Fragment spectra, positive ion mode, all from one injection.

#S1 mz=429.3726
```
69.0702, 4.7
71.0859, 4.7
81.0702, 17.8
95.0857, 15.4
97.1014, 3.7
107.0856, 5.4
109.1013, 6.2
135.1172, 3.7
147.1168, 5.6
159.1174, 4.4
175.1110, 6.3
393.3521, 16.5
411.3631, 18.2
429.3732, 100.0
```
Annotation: Mass differences fit H2O to 411.3631, 2 H2O to 393.3521. Fragment formulas: 411.3631 C29H47O+, 393.3521 C29H45+, 175.1110 C12H15O+, 109.1013 C8H13+, 95.0857 C7H11+, 81.0702 C6H9+. [M+H]+ of C29H48O2; a weak lead is CCC(CCC(C)C1CCC2C3C(=O)C=C4CC(O)CCC4(C)C3CCC12C)C(C)C or something close to it. Likely class: Steroids and steroid derivatives. (p = 0.50). RT 124 s.
Possible structures for C29H48O2 [M+H]+ (probability): 27% CCC(CCC(C)C1CCC2C3C(=O)C=C4CC(O)CCC4(C)C3CCC12C)C(C)C; 8% Stigmastane-3,6-dione, CCC(CCC(C)C1CCC2C3CC(=O)C4CC(=O)CCC4(C)C3CCC12C)C(C)C; 4% CCC(CCC(C)C1CCC2C3C(C=O)=C4CC(O)CCC4(C)C3CCC12C)C(C)C; 3% CCC(CCC(C)C1CCC2C3C(=O)C(=O)C4CCCCC4(C)C3CCC12C)C(C)C; 58% something else

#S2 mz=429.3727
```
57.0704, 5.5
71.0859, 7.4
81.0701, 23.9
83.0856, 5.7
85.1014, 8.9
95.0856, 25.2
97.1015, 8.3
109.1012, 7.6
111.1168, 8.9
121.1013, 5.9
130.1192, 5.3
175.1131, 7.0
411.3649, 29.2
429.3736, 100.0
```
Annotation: Best ion formula, uncertain: C29H49O2+. The call may need more than this one scan. (p = 0.64). RT 154 s.
Possible structures for C29H48O2 [M+H]+ (probability): 20% CCC(CCC(C)C1CCC2C3C(=O)C=C4CC(O)CCC4(C)C3CCC12C)C(C)C; 4% CCC(CCC(C)C1CCC2C3C(C=O)=C4CC(O)CCC4(C)C3CCC12C)C(C)C; 4% CC(C)CCCC(C)C1CCC2(C)C3C(=O)CC4C(C)C(O)CCC45CC35CCC12C; 3% CC(C)C(C)CCCC(C)C1CCC2C3CC=C4CC(=O)C(O)CC4(C)C3CCC12C; 69% something else

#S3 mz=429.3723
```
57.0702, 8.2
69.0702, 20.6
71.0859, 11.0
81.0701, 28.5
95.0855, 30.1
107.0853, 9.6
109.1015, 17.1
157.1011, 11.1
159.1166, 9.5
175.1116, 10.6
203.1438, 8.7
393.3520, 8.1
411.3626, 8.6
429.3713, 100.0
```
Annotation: Mass differences fit H2O to 411.3626, 2 H2O to 393.3520. Peaks explained: 109.1015 C8H13+, 95.0855 C7H11+, 81.0701 C6H9+, 69.0702 C5H9+. [M+H]+ of C29H48O2; a weak lead is CCC(CCC(C)C1CCC2C3C(=O)C=C4CC(O)CCC4(C)C3CCC12C)C(C)C or something close to it. Likely class: Steroids and steroid derivatives. (p = 0.50). RT 184 s.
Possible structures for C29H48O2 [M+H]+ (probability): 27% CCC(CCC(C)C1CCC2C3C(=O)C=C4CC(O)CCC4(C)C3CCC12C)C(C)C; 8% Stigmastane-3,6-dione, CCC(CCC(C)C1CCC2C3CC(=O)C4CC(=O)CCC4(C)C3CCC12C)C(C)C; 4% CCC(CCC(C)C1CCC2C3C(C=O)=C4CC(O)CCC4(C)C3CCC12C)C(C)C; 3% CCC(CCC(C)C1CCC2C3C(=O)C(=O)C4CCCCC4(C)C3CCC12C)C(C)C; 58% something else

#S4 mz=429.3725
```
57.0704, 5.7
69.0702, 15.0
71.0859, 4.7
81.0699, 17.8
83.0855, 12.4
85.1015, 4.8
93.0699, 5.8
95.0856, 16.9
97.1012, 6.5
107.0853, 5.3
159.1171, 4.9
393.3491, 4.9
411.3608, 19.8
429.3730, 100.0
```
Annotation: [M+H]+ of C29H48O2; a weak lead is CCC(CCC(C)C1CCC2C3C(=O)C=C4CC(O)CCC4(C)C3CCC12C)C(C)C or something close to it. Likely class: Steroids and steroid derivatives. (p = 0.51). RT 245 s.
Possible structures for C29H48O2 [M+H]+ (probability): 27% CCC(CCC(C)C1CCC2C3C(=O)C=C4CC(O)CCC4(C)C3CCC12C)C(C)C; 8% Stigmastane-3,6-dione, CCC(CCC(C)C1CCC2C3CC(=O)C4CC(=O)CCC4(C)C3CCC12C)C(C)C; 4% CCC(CCC(C)C1CCC2C3C(C=O)=C4CC(O)CCC4(C)C3CCC12C)C(C)C; 3% CCC(CCC(C)C1CCC2C3C(=O)C(=O)C4CCCCC4(C)C3CCC12C)C(C)C; 58% something else

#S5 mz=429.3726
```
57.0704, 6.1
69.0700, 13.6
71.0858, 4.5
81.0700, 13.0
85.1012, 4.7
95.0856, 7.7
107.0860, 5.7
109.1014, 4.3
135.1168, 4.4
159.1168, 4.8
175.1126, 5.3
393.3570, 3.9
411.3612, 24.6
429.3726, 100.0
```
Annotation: Mass differences fit H2O to 411.3612. Fragment formulas: 411.3612 C29H47O+, 95.0856 C7H11+, 81.0700 C6H9+, 69.0700 C5H9+. [M+H]+ of C29H48O2; a weak lead is CCC(CCC(C)C1CCC2C3C(=O)C=C4CC(O)CCC4(C)C3CCC12C)C(C)C or something close to it. Likely class: Steroids and steroid derivatives. (p = 0.50). RT 275 s.
Possible structures for C29H48O2 [M+H]+ (probability): 27% CCC(CCC(C)C1CCC2C3C(=O)C=C4CC(O)CCC4(C)C3CCC12C)C(C)C; 8% Stigmastane-3,6-dione, CCC(CCC(C)C1CCC2C3CC(=O)C4CC(=O)CCC4(C)C3CCC12C)C(C)C; 4% CCC(CCC(C)C1CCC2C3C(C=O)=C4CC(O)CCC4(C)C3CCC12C)C(C)C; 3% CCC(CCC(C)C1CCC2C3C(=O)C(=O)C4CCCCC4(C)C3CCC12C)C(C)C; 58% something else

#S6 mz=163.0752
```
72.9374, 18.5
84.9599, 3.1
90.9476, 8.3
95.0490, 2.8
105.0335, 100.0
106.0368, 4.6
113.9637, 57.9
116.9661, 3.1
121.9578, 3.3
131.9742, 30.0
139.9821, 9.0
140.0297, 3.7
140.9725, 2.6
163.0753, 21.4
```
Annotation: The ion is C10H11O2+. RT 298 s.

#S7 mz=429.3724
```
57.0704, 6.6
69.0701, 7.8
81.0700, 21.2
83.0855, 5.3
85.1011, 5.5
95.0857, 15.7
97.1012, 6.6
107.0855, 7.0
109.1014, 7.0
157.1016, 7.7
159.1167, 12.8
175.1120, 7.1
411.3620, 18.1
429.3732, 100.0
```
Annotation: Mass differences fit H2O to 411.3620. Main product ions: 411.3620 C29H47O+, 159.1167 C12H15+, 157.1016 C12H13+, 95.0857 C7H11+, 81.0700 C6H9+, 69.0701 C5H9+. [M+H]+ of C29H48O2; a weak lead is CCC(CCC(C)C1CCC2C3C(=O)C=C4CC(O)CCC4(C)C3CCC12C)C(C)C or something close to it. Likely class: Steroids and steroid derivatives. (p = 0.51). RT 329 s.
Possible structures for C29H48O2 [M+H]+ (probability): 27% CCC(CCC(C)C1CCC2C3C(=O)C=C4CC(O)CCC4(C)C3CCC12C)C(C)C; 8% Stigmastane-3,6-dione, CCC(CCC(C)C1CCC2C3CC(=O)C4CC(=O)CCC4(C)C3CCC12C)C(C)C; 4% CCC(CCC(C)C1CCC2C3C(C=O)=C4CC(O)CCC4(C)C3CCC12C)C(C)C; 3% CCC(CCC(C)C1CCC2C3C(=O)C(=O)C4CCCCC4(C)C3CCC12C)C(C)C; 58% something else

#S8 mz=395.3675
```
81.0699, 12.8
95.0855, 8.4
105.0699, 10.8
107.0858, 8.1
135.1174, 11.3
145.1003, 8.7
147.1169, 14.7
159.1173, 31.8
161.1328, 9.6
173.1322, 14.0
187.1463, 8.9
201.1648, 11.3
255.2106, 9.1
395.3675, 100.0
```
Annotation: Main product ions: 201.1648 C15H21+, 173.1322 C13H17+, 159.1173 C12H15+, 147.1169 C11H15+, 135.1174 C10H15+, 81.0699 C6H9+. Best ion formula, uncertain: C29H47+. Likely class: Steroids and steroid derivatives. (p = 0.81). RT 336 s.

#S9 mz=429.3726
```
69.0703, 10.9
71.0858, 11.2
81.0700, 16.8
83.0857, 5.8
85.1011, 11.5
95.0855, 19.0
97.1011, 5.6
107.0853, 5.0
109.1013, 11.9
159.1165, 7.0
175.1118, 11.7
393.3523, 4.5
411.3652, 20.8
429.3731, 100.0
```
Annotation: Mass differences fit 2 H2O to 393.3523. Peaks explained: 109.1013 C8H13+, 95.0855 C7H11+, 81.0700 C6H9+. The ion is C29H49O2+. Likely class: Steroids and steroid derivatives. (p = 1.00). RT 480 s.

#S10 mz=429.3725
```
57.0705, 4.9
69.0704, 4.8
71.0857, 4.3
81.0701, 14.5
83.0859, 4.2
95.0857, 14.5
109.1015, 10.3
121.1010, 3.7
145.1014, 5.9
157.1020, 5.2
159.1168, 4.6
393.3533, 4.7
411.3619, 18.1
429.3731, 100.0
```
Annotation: Mass differences fit H2O to 411.3619, 2 H2O to 393.3533. Peaks explained: 411.3619 C29H47O+, 109.1015 C8H13+, 95.0857 C7H11+, 81.0701 C6H9+. [M+H]+ of C29H48O2; a weak lead is CCC(CCC(C)C1CCC2C3C(=O)C=C4CC(O)CCC4(C)C3CCC12C)C(C)C or something close to it. Likely class: Steroids and steroid derivatives. (p = 0.51). RT 510 s.
Possible structures for C29H48O2 [M+H]+ (probability): 27% CCC(CCC(C)C1CCC2C3C(=O)C=C4CC(O)CCC4(C)C3CCC12C)C(C)C; 8% Stigmastane-3,6-dione, CCC(CCC(C)C1CCC2C3CC(=O)C4CC(=O)CCC4(C)C3CCC12C)C(C)C; 4% CCC(CCC(C)C1CCC2C3C(C=O)=C4CC(O)CCC4(C)C3CCC12C)C(C)C; 3% CCC(CCC(C)C1CCC2C3C(=O)C(=O)C4CCCCC4(C)C3CCC12C)C(C)C; 58% something else

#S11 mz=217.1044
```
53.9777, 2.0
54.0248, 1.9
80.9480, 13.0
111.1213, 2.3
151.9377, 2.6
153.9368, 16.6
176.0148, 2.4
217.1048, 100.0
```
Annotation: Reads as inorganic or metal-containing ion. (p = 0.80). RT 539 s.

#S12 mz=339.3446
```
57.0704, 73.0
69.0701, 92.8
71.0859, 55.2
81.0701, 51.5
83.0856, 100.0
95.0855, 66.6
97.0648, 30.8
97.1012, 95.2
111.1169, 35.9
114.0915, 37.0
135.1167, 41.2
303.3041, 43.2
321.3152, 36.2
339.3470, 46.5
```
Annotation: A weak lead: FA 22:1 amide, C22H43NO, [M+H]+. The selected precursor is its M+1 isotope peak. (p = 0.66). RT 541 s.

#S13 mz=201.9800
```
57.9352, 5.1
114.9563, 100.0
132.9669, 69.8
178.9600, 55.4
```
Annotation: Reads as inorganic or metal-containing ion. (p = 0.80). RT 583 s.

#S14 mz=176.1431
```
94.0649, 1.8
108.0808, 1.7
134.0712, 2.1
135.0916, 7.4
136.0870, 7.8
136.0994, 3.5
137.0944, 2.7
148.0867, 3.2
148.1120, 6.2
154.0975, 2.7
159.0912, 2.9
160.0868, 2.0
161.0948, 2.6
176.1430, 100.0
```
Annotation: Mass differences fit C2H4 to 148.1120, C5H8 to 108.0808. Fragments: 148.1120 C10H14N+, 108.0808 C7H10N+, 94.0649 C6H8N+. Best ion formula, uncertain: C12H18N+. RT 707 s.

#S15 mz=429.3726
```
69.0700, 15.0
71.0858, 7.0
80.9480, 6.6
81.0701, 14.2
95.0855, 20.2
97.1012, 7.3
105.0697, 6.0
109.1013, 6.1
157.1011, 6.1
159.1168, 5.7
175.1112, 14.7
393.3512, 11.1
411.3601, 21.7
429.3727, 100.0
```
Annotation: Mass differences fit 2 H2O to 393.3512. Assigned ions: 175.1112 C12H15O+, 95.0855 C7H11+, 81.0701 C6H9+, 69.0700 C5H9+. The ion is C29H49O2+. Likely class: Steroids and steroid derivatives. (p = 1.00). RT 712 s.

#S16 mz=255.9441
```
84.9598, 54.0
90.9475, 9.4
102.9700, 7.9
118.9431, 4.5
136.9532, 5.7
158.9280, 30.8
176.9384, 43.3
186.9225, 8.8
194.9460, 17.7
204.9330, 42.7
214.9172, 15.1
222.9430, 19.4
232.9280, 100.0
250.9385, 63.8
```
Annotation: Reads as inorganic or metal-containing ion. (p = 0.80). RT 721 s.

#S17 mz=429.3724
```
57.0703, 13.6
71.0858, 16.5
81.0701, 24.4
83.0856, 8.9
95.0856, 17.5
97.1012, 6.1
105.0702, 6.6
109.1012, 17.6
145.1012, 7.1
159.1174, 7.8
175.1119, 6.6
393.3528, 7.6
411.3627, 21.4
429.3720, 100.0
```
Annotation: Mass differences fit H2O to 411.3627, 2 H2O to 393.3528. Fragment formulas: 411.3627 C29H47O+, 109.1012 C8H13+, 95.0856 C7H11+, 81.0701 C6H9+, 71.0858 C5H11+, 57.0703 C4H9+. C29H49O2+; most likely C29H48O2 as [M+H]+. No structure assigned. (p = 0.89). RT 742 s.
Possible structures for C29H48O2 [M+H]+ (probability): 26% CCC(CCC(C)C1CCC2C3C(=O)C=C4CC(O)CCC4(C)C3CCC12C)C(C)C; 8% Stigmastane-3,6-dione, CCC(CCC(C)C1CCC2C3CC(=O)C4CC(=O)CCC4(C)C3CCC12C)C(C)C; 4% CCC(CCC(C)C1CCC2C3C(C=O)=C4CC(O)CCC4(C)C3CCC12C)C(C)C; 3% CCC(CCC(C)C1CCC2C3C(=O)C(=O)C4CCCCC4(C)C3CCC12C)C(C)C; 59% something else

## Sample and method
Instrument: Q Exactive
Method: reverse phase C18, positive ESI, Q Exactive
Run type: blank
Study: ABX 3D Mouse Plates 1-16
Tags: 3DMouse
Accession: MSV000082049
